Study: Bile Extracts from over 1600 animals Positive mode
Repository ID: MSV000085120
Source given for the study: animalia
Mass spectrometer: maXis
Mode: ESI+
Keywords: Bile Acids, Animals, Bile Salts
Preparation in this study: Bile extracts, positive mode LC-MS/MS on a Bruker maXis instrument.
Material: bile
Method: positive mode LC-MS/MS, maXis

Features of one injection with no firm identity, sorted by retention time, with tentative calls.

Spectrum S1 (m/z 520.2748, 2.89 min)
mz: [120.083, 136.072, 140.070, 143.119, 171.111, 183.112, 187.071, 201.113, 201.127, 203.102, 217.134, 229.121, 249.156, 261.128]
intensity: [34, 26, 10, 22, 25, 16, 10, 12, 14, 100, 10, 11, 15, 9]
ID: C25H38N5O7+; most likely C25H37N5O7 as [M+H]+. No structure assigned. Likely class: Polypeptides. A better scan would help confirm this. Estimated probability 0.93.

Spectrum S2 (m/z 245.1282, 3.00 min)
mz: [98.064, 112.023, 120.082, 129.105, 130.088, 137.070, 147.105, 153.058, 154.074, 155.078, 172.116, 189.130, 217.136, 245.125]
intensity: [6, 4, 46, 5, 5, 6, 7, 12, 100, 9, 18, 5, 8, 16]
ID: Composition C14H17N2O2+; not identified further. A better scan would help confirm this. Estimated probability 0.95.
Ranked candidates for C14H16N2O2 [M+H]+: cyclo(L-Phe-D-Pro), O=C1NC(Cc2ccccc2)C(=O)N2CCCC12, p=0.25 | none of these, p=0.75

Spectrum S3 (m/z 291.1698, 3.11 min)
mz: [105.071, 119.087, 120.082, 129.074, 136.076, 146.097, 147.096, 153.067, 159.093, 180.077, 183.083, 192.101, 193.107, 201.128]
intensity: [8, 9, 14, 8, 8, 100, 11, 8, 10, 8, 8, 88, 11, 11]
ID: Best ion formula, uncertain: C16H23N2O3+. Estimated probability 0.54.
Ranked candidates for C16H22N2O3 [M+H]+: CC(NCC(C(=O)O)c1ccccc1)C(=O)N1CCCC1, p=0.15 | none of these, p=0.85
